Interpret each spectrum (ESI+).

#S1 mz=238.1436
55.055=9 [C4H7+],
59.050=1,
60.045=1,
70.066=4 [C4H8N+],
71.050=1,
72.081=1,
83.049=4 [C5H7O+],
84.081=4 [C5H10N+],
86.097=1,
101.060=13 [C5H9O2+],
114.103=1,
120.081=11 [C8H10N+],
123.092=20,
135.092=14,
136.076=6 [C8H10NO+],
138.092=44 [C8H12NO+],
139.095=1,
179.082=4,
179.155=21,
182.081=2 [C9H12NO3+],
192.087=1,
192.102=3 [C11H14NO2+],
193.097=1,
193.133=2,
195.113=2,
220.097=7,
221.176=5,
238.144=100 [C13H20NO3+ (precursor)]
Call: Best ion formula, uncertain: C13H20NO3+. The call may need more than this one scan. Elutes at 29 s.
Candidates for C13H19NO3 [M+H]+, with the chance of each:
  7-Angelylretronecine, CC=C(C)C(=O)OC1CCN2CC=C(CO)C12 0.27
  CC=C(C)C(=O)OCC1=CCN2CCC(O)C12 0.05
  CC=C(C)C(=O)OCC1=CCN2CC(O)CC12 0.04
  CC=C(C)C(=O)OC1CC2C(CO)=CCN2C1 0.03
  something else 0.61

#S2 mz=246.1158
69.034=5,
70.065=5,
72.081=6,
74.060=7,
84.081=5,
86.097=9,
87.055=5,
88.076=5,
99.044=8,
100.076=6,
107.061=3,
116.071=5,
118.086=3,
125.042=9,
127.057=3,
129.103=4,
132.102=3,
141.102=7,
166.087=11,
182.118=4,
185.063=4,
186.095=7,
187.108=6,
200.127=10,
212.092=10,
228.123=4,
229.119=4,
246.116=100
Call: Losses from the precursor: C2H4O2 to 186.095. Small ions: 132.102 C6H14NO2+, 118.086 C5H12NO2+, 116.071 C5H10NO2+, 100.076 C5H10NO+, 99.044 C5H7O2+, 88.076 C4H10NO+, 87.055 C3H7N2O+, 86.097 C5H12N+, 84.081 C5H10N+, 74.060 C3H8NO+, 72.081 C4H10N+, 70.065 C4H8N+, 69.034 C4H5O+. Possible markers: 86.097 (leucine or isoleucine immonium), 84.081 (lysine or pipecolate immonium), 70.065 (proline immonium). Formula: undetermined. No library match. Elutes at 30 s.

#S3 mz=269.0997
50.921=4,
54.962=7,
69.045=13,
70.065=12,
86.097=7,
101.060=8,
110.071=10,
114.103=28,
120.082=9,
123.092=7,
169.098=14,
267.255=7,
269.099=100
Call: Small ions: 123.092 C7H11N2+, 120.082 C8H10N+, 114.103 C5H12N3+, 110.071 C5H8N3+, 101.060 C5H9O2+, 86.097 C5H12N+, 70.065 C4H8N+, 69.045 C3H5N2+. Possible markers: 120.082 (phenylalanine immonium), 110.071 (histidine immonium), 86.097 (leucine or isoleucine immonium). Tentative formulas, best first: C9H13N6O4+ (80% of fragment height). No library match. Elutes at 38 s.

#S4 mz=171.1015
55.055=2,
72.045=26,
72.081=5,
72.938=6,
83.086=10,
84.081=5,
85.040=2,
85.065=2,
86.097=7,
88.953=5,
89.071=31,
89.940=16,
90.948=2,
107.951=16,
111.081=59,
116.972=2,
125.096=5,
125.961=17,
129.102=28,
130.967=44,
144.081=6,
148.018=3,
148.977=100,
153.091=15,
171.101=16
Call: Losses from the precursor: H2O to 153.091, C2H4O2 to 111.081. Small ions: 129.102 C6H13N2O+, 125.096 C8H13O+, 111.081 C7H11O+, 83.086 C6H11+. Formula: undetermined. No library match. Elutes at 39 s.

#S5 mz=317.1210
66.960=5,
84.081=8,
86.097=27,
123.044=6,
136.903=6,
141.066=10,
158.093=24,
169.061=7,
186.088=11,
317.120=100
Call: Small ions: 169.061 C7H9N2O3+, 158.093 C6H12N3O2+, 141.066 C6H9N2O2+, 86.097 C5H12N+, 84.081 C5H10N+. Possible markers: 86.097 (leucine or isoleucine immonium), 84.081 (lysine or pipecolate immonium). Formula: undetermined. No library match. Elutes at 42 s.

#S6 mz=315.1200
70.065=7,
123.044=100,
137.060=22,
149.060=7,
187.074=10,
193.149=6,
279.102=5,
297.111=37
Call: Small ions: 123.044 C7H7O2+, 70.065 C4H8N+. Formula: undetermined. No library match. Elutes at 48 s.

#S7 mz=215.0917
74.019=4,
74.097=8,
81.070=5 [C6H9+],
84.960=9,
109.065=18 [C7H9O+],
116.071=5,
132.837=5,
137.061=9 [C8H9O2+],
155.070=100 [C8H11O3+],
157.026=9,
158.928=8,
176.939=20,
193.969=4,
204.934=6,
206.192=5
Call: Best ion formula, uncertain: C10H15O5+. Another ion of the same compound would help confirm this. Elutes at 73 s.

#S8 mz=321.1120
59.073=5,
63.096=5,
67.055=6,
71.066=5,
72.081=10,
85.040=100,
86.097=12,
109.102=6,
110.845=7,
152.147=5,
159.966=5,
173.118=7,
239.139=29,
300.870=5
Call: Small ions: 109.102 C8H13+, 86.097 C5H12N+, 85.040 C3H5N2O+, 72.081 C4H10N+, 67.055 C5H7+. Tentative formulas, best first: C12H21N2O6S+ (64% of fragment height). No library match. Elutes at 139 s.

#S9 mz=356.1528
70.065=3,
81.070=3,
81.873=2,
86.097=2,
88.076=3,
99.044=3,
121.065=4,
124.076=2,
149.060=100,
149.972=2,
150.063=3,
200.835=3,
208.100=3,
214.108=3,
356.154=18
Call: Tentative formulas, best first: C17H26NO5S+ (80% of fragment height). Top candidate: [M+H]+ of C17H25NO5S. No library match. Elutes at 149 s.

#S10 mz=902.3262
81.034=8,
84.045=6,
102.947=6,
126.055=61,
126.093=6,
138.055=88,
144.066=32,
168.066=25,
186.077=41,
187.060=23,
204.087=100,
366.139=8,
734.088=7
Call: Small ions: 168.066 C8H10NO3+, 144.066 C6H10NO3+, 138.055 C7H8NO2+, 126.055 C6H8NO2+, 84.045 C4H6NO+, 81.034 C5H5O+. Formula: undetermined. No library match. Elutes at 151 s.

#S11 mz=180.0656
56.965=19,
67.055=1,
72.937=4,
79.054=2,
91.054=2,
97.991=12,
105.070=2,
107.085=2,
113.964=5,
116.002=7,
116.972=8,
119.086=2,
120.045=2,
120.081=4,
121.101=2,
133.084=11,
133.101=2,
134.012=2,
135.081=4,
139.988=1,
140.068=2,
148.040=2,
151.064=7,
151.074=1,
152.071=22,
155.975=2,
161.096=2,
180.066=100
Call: Best ion formula, uncertain: C9H10NO3+. Another ion of the same compound would help confirm this. Elutes at 159 s.

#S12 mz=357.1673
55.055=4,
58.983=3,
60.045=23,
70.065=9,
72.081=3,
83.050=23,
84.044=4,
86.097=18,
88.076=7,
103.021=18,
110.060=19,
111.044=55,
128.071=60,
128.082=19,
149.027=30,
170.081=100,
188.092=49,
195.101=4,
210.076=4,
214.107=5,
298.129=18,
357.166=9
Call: Small ions: 170.081 C8H12NO3+, 128.082 C5H10N3O+, 128.071 C6H10NO2+, 111.044 C6H7O2+, 110.060 C6H8NO+, 88.076 C4H10NO+, 86.097 C5H12N+, 83.050 C5H7O+, 70.065 C4H8N+, 60.045 C2H6NO+. Possible markers: 86.097 (leucine or isoleucine immonium). Formula: undetermined. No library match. Elutes at 162 s.

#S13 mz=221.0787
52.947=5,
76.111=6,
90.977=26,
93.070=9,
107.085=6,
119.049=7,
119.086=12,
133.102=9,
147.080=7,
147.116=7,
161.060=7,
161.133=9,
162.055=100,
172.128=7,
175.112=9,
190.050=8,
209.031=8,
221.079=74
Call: Ion formula C10H14NaO4+; adduct and structure open. Another ion of the same compound would help confirm this. Some main peaks are unassigned, so the spectrum may be mixed. Elutes at 165 s.

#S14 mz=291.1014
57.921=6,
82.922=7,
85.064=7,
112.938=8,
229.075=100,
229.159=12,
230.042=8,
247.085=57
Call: Best ion formula, uncertain: C19H15O3+. Another ion of the same compound would help confirm this. Some main peaks are unassigned, so the spectrum may be mixed. Elutes at 169 s.

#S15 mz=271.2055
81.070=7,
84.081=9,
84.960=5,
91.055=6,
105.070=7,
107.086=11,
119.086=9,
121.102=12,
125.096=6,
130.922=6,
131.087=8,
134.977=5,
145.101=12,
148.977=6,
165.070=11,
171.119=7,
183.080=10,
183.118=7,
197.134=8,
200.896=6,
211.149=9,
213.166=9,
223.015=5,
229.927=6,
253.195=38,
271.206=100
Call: Losses from the precursor: H2O to 253.195. Small ions: 145.101 C11H13+, 125.096 C8H13O+, 121.102 C9H13+, 119.086 C9H11+, 107.086 C8H11+, 105.070 C8H9+, 91.055 C7H7+, 81.070 C6H9+. Possible markers: 91.055 (benzyl or tropylium). Formula: undetermined. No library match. Elutes at 180 s.

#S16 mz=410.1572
53.039=6 [C4H5+],
72.953=6,
84.081=8 [C5H10N+],
86.096=9 [C5H12N+],
120.082=8 [C8H10N+],
145.026=7 [C7H6NaO2+],
178.087=62 [C10H12NO2+],
200.052=9,
200.068=58 [C10H11NNaO2+],
208.097=7 [C11H14NO3+],
209.069=14 [C10H11NO4+•],
290.034=11,
348.122=7 [C19H19NNaO4+],
380.146=45 [C20H23NNaO5+],
410.158=100 [C21H25NNaO6+ (precursor)]
Call: Best ion formula, uncertain: C21H25NNaO6+. Another ion of the same compound would help confirm this. Elutes at 189 s.

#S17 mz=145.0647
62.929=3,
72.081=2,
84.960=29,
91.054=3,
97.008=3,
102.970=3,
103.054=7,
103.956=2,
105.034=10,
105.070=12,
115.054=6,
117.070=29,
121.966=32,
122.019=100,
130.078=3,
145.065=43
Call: Ion formula C10H9O+; adduct and structure open. Elutes at 196 s.

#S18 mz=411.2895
69.070=7 [C5H9+],
81.070=22 [C6H9+],
95.086=11 [C7H11+],
97.065=7 [C6H9O+],
99.081=10 [C6H11O+],
105.070=11 [C8H9+],
107.086=11 [C8H11+],
109.102=25 [C8H13+],
119.086=9 [C9H11+],
121.102=8 [C9H13+],
133.102=11 [C10H13+],
143.086=9 [C11H11+],
145.102=9 [C11H13+],
147.118=13 [C11H15+],
157.103=12,
159.118=10 [C12H15+],
159.182=7,
173.132=11 [C13H17+],
183.118=7 [C14H15+],
185.096=58 [C13H13O+],
199.149=8 [C15H19+],
229.123=7 [C15H17O2+],
267.174=11 [C19H23O+],
285.186=11 [C19H25O2+],
313.179=100,
375.271=9,
393.280=34 [C27H37O2+],
411.290=74 [C27H39O3+ (precursor)]
Call: Ion formula C27H39O3+; adduct and structure open. Elutes at 220 s.

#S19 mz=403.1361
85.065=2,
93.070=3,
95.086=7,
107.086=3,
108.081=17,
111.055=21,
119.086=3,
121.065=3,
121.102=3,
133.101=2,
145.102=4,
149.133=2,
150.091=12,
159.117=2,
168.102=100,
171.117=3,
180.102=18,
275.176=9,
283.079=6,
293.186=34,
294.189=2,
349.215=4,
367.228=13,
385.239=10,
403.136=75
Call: Small ions: 150.091 C9H12NO+, 111.055 C5H7N2O+, 108.081 C7H10N+, 95.086 C7H11+. Formula: undetermined. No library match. Elutes at 223 s.

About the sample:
Species: Rattus norvegicus
MS platform: Q Exactive
Preparation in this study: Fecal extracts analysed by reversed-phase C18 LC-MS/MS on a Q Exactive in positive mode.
Material: feces
Treatment: prebiotic diet
Setting: normal light-dark cycle
Title: ONR Primary - Rat - fecal
